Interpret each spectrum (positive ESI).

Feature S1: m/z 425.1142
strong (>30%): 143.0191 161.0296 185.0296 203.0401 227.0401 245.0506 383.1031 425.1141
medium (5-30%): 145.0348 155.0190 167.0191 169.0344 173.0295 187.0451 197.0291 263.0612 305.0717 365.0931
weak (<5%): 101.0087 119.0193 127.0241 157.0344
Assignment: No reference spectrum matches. No formula scored well. Neutral losses: C2H2O to 383.1031, C6H10O5 to 263.0612, C6H12O6 to 245.0506. Energy setting: 27.5.

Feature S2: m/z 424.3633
strong (>30%): 57.0709 [C4H9+] 89.0604 133.0860 407.3372 [C22H47O6+ (loss of NH3)]
medium (5-30%): 71.0863 [C5H11+] 85.1021 [C6H13+] 177.1126 239.1497 [C10H23O6+]
weak (<5%): 101.0503 112.0236 197.8459 224.9896 239.1730 424.3673 [precursor]
Assignment: [M+NH4]+ of C22H46O6; probably Laureth-5, CCCCCCCCCCCCOCCOCCOCCOCCOCCO or a near isomer. Likely class: Organooxygen compounds. Estimated probability 0.75. Energy setting: 27.5.
Structure candidates for C22H46O6 [M+NH4]+, most likely first: Laureth-5, CCCCCCCCCCCCOCCOCCOCCOCCOCCO (0.75); something else (0.25)

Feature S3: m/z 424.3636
strong (>30%): 57.0708 [C4H9+] 71.0863 [C5H11+] 89.0603 407.3368 [C22H47O6+ (loss of NH3)]
medium (5-30%): 85.1019 [C6H13+] 133.0860 239.1489 [C10H23O6+]
weak (<5%): 69.0707 [C5H9+] 283.1695 424.3638 [precursor]
Assignment: [M+NH4]+ of C22H46O6; probably Laureth-5, CCCCCCCCCCCCOCCOCCOCCOCCOCCO or a near isomer. Estimated probability 0.75. Energy setting: 27.5.
Structure candidates for C22H46O6 [M+NH4]+, most likely first: Laureth-5, CCCCCCCCCCCCOCCOCCOCCOCCOCCO (0.75); something else (0.25)

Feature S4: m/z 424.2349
strong (>30%): 114.1030 [C5H12N3+] 252.1019 [C16H14NO2+] 424.2343 [precursor]
medium (5-30%): 72.0816 [C4H10N+] 294.1125 [C18H16NO3+] 364.2018 [C22H26N3O2+ (loss of CH4N2O)] 365.1860 [C22H25N2O3+ (loss of CH5N3)] 407.2089 [C23H27N4O3+ (loss of NH3)]
weak (<5%): 97.0765 [C5H9N2+] 115.0870 [C5H11N2O+] 266.1177 293.1276
Assignment: Ion C23H30N5O3+, likely [M+H]+ of C23H29N5O3; structure open. Estimated probability 0.72. Energy setting: 27.5.

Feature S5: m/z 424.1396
strong (>30%): 335.0915 [C20H15O5+ (loss of C3H7NO2)] 362.1386 [C22H20NO4+ (loss of CH2O3)] 424.1389 [precursor]
medium (5-30%): 56.0504 [C3H6N+] 107.0496 [C7H7O+] 124.0760 [C7H10NO+] 255.0652 [C15H11O4+] 309.0753 [C18H13O5+] 323.0910 [C19H15O5+] 335.1283 [C21H19O4+ (loss of C2H3NO3)] 378.1345 [C22H20NO5+ (loss of CH2O2)] 380.1478
weak (<5%): 70.0659 72.0814 [C4H10N+] 81.0705 [C6H9+] 84.0816 [C5H10N+] 96.0814 [C6H10N+] 109.0651 114.0916 152.0710 [C8H10NO2+] 213.0905 333.1120 [C21H17O4+ (loss of C2H5NO3)]
Assignment: Tentative composition C23H22NO7+. Estimated probability 0.81. Energy setting: 27.5.

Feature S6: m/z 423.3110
strong (>30%): 123.0807 [C8H11O+] 423.3107 [precursor]
medium (5-30%): 69.0708 [C5H9+] 81.0707 [C6H9+] 93.0705 [C7H9+] 95.0862 [C7H11+] 109.0652 [C7H9O+] 179.1431 [C12H19O+] 275.2006 [C18H27O2+] 331.2634 [C22H35O2+ (loss of C3H8O3)]
weak (<5%): 67.0551 [C5H7+] 83.0863 [C6H11+] 107.0862 [C8H11+] 109.1016 [C8H13+] 119.0860 [C9H11+] 121.1016 [C9H13+] 133.1014 [C10H13+] 137.0963 [C9H13O+] 159.1166 [C12H15+] 177.1271 [C12H17O+] 293.2106 [C18H29O3+] 349.2748 [C22H37O3+ (loss of C3H6O2)]
Assignment: Ion C25H43O5+, likely [M+H]+ of C25H42O5; structure open. Estimated probability 0.83. Energy setting: 27.5.
Structure candidates for C25H42O5 [M+H]+, most likely first: CCCCCc1oc(C=CCCCCCCCCC(=O)OCC(O)CO)c(C)c1C (in silico) (0.16); something else (0.84)

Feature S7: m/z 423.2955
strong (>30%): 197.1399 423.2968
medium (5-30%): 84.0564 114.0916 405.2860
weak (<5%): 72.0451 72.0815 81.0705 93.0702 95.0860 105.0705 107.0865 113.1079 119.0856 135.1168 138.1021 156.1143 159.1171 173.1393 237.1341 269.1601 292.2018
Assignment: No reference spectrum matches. Tentative formulas, best first: C22H39N4O4+, score 0.12. Neutral losses: H2O to 405.2860. Low-mass fragments fit 114.0916 C6H12NO+. Energy setting: 27.5.

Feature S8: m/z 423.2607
strong (>30%): 114.1030 [C5H12N3+] 423.2600 [precursor]
medium (5-30%): 72.0816 [C4H10N+] 83.0863 [C6H11+] 96.0813 [C6H10N+] 97.0766 [C5H9N2+] 97.0893 115.0871 [C5H11N2O+] 163.0394 [C9H7O3+] 217.0863 [C13H13O3+] 261.1129 [C15H17O4+] 288.1601 [C17H22NO3+] 331.2014 [C19H27N2O3+ (loss of C2H8N2O2)] 332.1852 356.1973 [C20H26N3O3+ (loss of CH9NO2)] 391.2336 [C20H31N4O4+ (loss of CH4O)]
weak (<5%): 70.0660 [C4H8N+] 97.0656 [C6H9O+] 175.0756 [C11H11O2+] 287.1758 [C17H23N2O2+] 373.2240 [C20H29N4O3+ (loss of CH6O2)] 374.2075 [C20H28N3O4+ (loss of CH7NO)]
Assignment: Ion C21H35N4O5+, likely [M+H]+ of C21H34N4O5; structure open. Estimated probability 0.85. Energy setting: 27.5.

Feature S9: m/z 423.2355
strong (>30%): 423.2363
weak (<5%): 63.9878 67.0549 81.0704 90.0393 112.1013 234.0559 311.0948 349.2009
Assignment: Tentative composition C21H36NaO7+. Energy setting: 27.5.

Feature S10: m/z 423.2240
strong (>30%): 72.0816 [C4H10N+]
medium (5-30%): 120.0811 [C8H10N+] 141.0661 [C6H9N2O2+] 159.1130 [C7H15N2O2+] 166.0861 [C9H12NO2+] 240.1343 [C11H18N3O3+] 258.1449 [C11H20N3O4+] 265.1547 [C14H21N2O3+] 423.2244 [precursor]
weak (<5%): 55.0553 [C4H7+] 60.0453 131.0818 [C5H11N2O2+] 159.0767
Assignment: Ion C20H31N4O6+, likely [M+H]+ of C20H30N4O6; structure open. Likely class: Polypeptides. Estimated probability 0.90. Energy setting: 27.5.

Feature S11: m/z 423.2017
strong (>30%): 167.0704 [C9H11O3+]
medium (5-30%): 72.0816 107.0497 [C7H7O+] 131.0493 [C9H7O+] 133.0649 [C9H9O+] 161.0597 [C10H9O2+] 163.0754 [C10H11O2+] 181.0496 [C9H9O4+] 193.0862 [C11H13O3+] 208.0733 355.1541 [C21H23O5+ (loss of CH8O3)] 405.1914 [C22H29O7+ (loss of H2O)]
weak (<5%): 105.0704 137.0600 151.0755 [C9H11O2+] 165.0548 179.0709 180.0780 181.0858 187.0753 225.0763 387.1804 [C22H27O6+ (loss of 2 H2O)]
Assignment: Tentatively 5,5'-Dimethoxysecoisolariciresinol, COc1cc(CC(CO)C(CO)Cc2cc(OC)c(O)c(OC)c2)cc(OC)c1O (C22H30O8, [M+H]+). Likely class: Dibenzylbutane lignans. Estimated probability 0.54. Energy setting: 27.5.
Structure candidates for C22H30O8 [M+H]+, most likely first: 5,5'-Dimethoxysecoisolariciresinol, COc1cc(CC(CO)C(CO)Cc2cc(OC)c(O)c(OC)c2)cc(OC)c1O (0.54); COc1cc(CC(O)C(O)CC(O)CCc2cc(OC)c(O)c(OC)c2)ccc1O (0.04); something else (0.42)

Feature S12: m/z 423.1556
strong (>30%): 364.0816 [C20H14NO6+ (loss of C3H9N)] 423.1551 [precursor]
medium (5-30%): 72.0816 [C4H10N+] 86.0972 [C5H12N+] 131.0494 [C9H7O+] 202.1227 [C13H16NO+] 207.1136 [C11H15N2O2+] 261.1713 302.0447 304.0616 [C18H10NO4+] 321.0630 325.1659 332.0554 336.0865 [C19H14NO5+ (loss of C4H9NO)] 349.0589 406.1284 [C23H20NO6+ (loss of NH3)]
weak (<5%): 114.1031 120.0809 [C8H10N+] 167.0700 [C9H11O3+] 201.1393 [C13H17N2+] 244.1433 322.0712 [C18H12NO5+]
Assignment: [M+H]+ of C23H22N2O6; a weak lead is COc1cc2c3c(n(CCCCN)c(=O)c2cc1OC)-c1cc2c(cc1C3=O)OCO2 or something close to it. Estimated probability 0.51. Energy setting: 27.5.
Structure candidates for C23H22N2O6 [M+H]+, most likely first: COc1cc2c3c(n(CCCCN)c(=O)c2cc1OC)-c1cc2c(cc1C3=O)OCO2 (0.39); something else (0.61)

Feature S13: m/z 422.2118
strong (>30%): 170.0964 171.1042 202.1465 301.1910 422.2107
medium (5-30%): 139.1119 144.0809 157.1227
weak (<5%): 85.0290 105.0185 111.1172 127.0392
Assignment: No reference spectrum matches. Tentative formulas, best first: C21H32N3O4S+, score 0.14. Low-mass fragments fit 170.0964 C12H12N+, 157.1227 C9H17O2+, 144.0809 C10H10N+, 139.1119 C9H15O+. Energy setting: 27.5.

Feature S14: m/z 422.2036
strong (>30%): 422.2025 [precursor]
medium (5-30%): 70.0660 [C4H8N+] 72.0816 [C4H10N+] 114.1029 [C5H12N3+] 192.0657 [C10H10NO3+] 232.0604 [C12H10NO4+] 259.0698 [C11H9N5O3+•] 260.0552 [C13H10NO5+] 274.0712 [C14H12NO5+] 359.1712 [C18H23N4O4+ (loss of CH5NO2)] 373.1499 404.1928 [C19H26N5O5+ (loss of H2O)]
weak (<5%): 98.0604 [C5H8NO+] 157.1091 [C6H13N4O+] 204.0660 [C11H10NO3+] 213.1342 [C9H17N4O2+] 218.0444 [C11H8NO4+] 234.0760 [C12H12NO4+] 250.0713 [C12H12NO5+] 313.1178 [C17H17N2O4+] 331.1286 [C17H19N2O5+ (loss of C2H9N3O)] 355.1407 [C18H19N4O4+ (loss of CH9NO2)]
Assignment: Tentative composition C19H28N5O6+. Estimated probability 0.61. Energy setting: 27.5.

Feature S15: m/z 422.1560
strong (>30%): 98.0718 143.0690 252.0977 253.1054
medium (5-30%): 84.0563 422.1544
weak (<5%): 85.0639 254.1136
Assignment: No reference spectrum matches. Tentative formulas, best first: C19H24N3O8+, score 0.82. The first would be C19H23N3O8 as [M+H]+. Assuming C19H24N3O8+: fragment formulas: 252.0977 C11H14N3O4+, 98.0718 C4H8N3+, 84.0563 C3H6N3+. Energy setting: 27.5.

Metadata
Organism listed for the study: Selaginella moellendorffii
MS platform: Q Exactive
Title: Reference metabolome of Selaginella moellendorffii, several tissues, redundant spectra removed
